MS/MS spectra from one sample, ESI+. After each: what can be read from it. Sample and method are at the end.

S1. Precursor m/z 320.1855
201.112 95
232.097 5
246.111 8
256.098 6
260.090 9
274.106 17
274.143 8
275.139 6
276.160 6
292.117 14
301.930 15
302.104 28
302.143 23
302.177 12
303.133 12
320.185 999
Best ion formula, uncertain: C18H26NO4+. This ion alone may not settle the call. Elutes at 169 s.

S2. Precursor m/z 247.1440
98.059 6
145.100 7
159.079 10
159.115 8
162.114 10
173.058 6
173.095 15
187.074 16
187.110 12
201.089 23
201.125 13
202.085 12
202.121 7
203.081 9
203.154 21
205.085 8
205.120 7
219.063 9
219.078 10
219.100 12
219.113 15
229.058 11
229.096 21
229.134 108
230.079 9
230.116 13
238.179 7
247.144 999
Neutral losses: NH3 to 230.116, C2H4 to 219.113, CO2 to 203.154, C2H7N to 202.085. Best ion formula, uncertain: C14H19N2O2+. This spectrum alone may not be enough to confirm it. Elutes at 186 s.

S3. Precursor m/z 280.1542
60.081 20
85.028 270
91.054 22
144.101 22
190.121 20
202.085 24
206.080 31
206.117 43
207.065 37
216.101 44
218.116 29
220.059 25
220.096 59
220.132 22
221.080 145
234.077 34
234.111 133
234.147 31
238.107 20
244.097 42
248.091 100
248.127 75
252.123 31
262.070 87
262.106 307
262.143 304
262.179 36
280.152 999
Neutral losses: H2O to 262.143, CH4O to 248.127, C2H6O to 234.111, C3H9N to 221.080. Main product ions: 262.143 C15H20NO3+, 221.080 C12H13O4+, 85.028 C4H5O2+. The ion is C15H22NO4+. (p = 0.98). Elutes at 191 s.

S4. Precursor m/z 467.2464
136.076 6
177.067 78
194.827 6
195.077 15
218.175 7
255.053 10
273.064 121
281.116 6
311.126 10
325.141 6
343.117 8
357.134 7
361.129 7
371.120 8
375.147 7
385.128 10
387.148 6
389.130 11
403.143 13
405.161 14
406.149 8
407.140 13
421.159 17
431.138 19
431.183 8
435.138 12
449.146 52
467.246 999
The ion is C19H40NaO11+. This ion alone may not settle the call. Elutes at 195 s.

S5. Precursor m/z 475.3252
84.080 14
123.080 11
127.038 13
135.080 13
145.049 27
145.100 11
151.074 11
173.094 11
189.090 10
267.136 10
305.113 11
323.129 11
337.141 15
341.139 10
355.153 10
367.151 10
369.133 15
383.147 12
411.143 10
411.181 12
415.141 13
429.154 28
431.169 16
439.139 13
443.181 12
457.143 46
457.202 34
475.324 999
The ion is C24H44N4NaO4+. This ion alone may not settle the call. Elutes at 238 s.

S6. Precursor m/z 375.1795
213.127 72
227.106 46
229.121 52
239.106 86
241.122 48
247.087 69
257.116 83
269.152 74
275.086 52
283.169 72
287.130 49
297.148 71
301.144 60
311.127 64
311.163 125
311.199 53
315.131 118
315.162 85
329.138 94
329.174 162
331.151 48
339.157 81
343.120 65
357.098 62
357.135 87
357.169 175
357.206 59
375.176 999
Neutral losses: 2 H2O to 339.157, CH2O2 to 329.174, CH2O2 + H2O to 311.163, C6H10O5 to 213.127. Best ion formula, uncertain: C21H27O6+. Elutes at 335 s.

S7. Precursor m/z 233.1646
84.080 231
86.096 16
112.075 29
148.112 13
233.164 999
Likely formula C14H20N2O ([M+H]+, ion C14H21N2O+). (p = 0.74). Elutes at 340 s.
Candidates for C14H20N2O [M+H]+, with the chance of each: Cc1cccc(C)c1NC(=O)CN(C)C1CC1 (in silico): 0.15; none of these: 0.85

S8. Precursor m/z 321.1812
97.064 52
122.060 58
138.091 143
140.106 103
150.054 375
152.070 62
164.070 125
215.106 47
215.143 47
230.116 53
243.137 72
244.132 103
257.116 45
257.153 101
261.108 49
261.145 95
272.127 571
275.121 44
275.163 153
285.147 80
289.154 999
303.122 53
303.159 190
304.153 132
Neutral losses: NH3 to 304.153, CH4O to 289.154. Best ion formula, uncertain: C17H25N2O4+. (p = 0.59). Elutes at 354 s.

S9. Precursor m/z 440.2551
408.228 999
Neutral losses: CH4O to 408.228. Tentative formulas, best first: C23H39NO5P+ (51% of fragment height). Elutes at 368 s.

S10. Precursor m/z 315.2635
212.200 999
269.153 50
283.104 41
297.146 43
[M+H]+ of C17H34N2O3, probably 2-[3-(decanoylamino)propyl-dimethylazaniumyl]acetate, CCCCCCCCCC(=O)NCCC[N+](C)(C)CC(=O)[O-]. (p = 0.72). Elutes at 374 s.
Candidates for C17H34N2O3 [M+H]+, with the chance of each: 2-[3-(decanoylamino)propyl-dimethylazaniumyl]acetate, CCCCCCCCCC(=O)NCCC[N+](C)(C)CC(=O)[O-]: 0.72; none of these: 0.28

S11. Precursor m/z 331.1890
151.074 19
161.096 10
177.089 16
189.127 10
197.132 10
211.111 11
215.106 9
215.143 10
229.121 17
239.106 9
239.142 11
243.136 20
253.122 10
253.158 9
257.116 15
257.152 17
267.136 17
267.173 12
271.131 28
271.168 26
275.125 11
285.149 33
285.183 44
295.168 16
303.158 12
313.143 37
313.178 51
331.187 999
Neutral losses: H2O to 313.178, C2H4 to 303.158, CH2O2 to 285.183, C2H4O2 to 271.168. Elutes at 396 s.

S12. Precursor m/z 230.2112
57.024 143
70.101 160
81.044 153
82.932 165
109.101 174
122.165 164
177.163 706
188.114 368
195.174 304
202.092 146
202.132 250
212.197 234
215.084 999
Neutral losses: H2O + NH3 to 195.174. Best ion formula, uncertain: C13H28NO2+. Elutes at 399 s.

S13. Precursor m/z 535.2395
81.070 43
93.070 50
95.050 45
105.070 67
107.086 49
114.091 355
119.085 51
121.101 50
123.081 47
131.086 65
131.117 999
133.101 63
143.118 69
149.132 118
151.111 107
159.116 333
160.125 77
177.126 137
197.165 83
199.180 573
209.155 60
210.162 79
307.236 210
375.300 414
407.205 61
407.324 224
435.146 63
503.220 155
By mass alone: 159.116 C12H15+, 151.111 C10H15O+, 149.132 C11H17+, 131.117 C6H15N2O+, 121.101 C9H13+, 119.085 C9H11+, 114.091 C6H12NO+, 105.070 C8H9+. Elutes at 417 s.

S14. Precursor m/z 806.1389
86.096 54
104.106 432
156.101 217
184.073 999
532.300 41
By mass alone: 156.101 C8H14NO2+, 104.106 C5H14NO+, 86.096 C5H12N+. Possible markers: 104.106 (choline). Elutes at 434 s.

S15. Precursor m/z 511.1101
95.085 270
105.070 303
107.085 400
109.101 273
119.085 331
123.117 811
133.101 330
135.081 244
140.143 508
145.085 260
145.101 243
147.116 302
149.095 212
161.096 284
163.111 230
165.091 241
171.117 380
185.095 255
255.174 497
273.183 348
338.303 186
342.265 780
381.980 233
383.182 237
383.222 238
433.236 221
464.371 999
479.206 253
By mass alone: 147.116 C11H15+, 140.143 C9H18N+, 133.101 C10H13+, 123.117 C9H15+, 119.085 C9H11+, 109.101 C8H13+, 107.085 C8H11+, 105.070 C8H9+. Elutes at 512 s.

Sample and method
Source given for the study: environmental samples
MS platform: LTQ Orbitrap Elite
Study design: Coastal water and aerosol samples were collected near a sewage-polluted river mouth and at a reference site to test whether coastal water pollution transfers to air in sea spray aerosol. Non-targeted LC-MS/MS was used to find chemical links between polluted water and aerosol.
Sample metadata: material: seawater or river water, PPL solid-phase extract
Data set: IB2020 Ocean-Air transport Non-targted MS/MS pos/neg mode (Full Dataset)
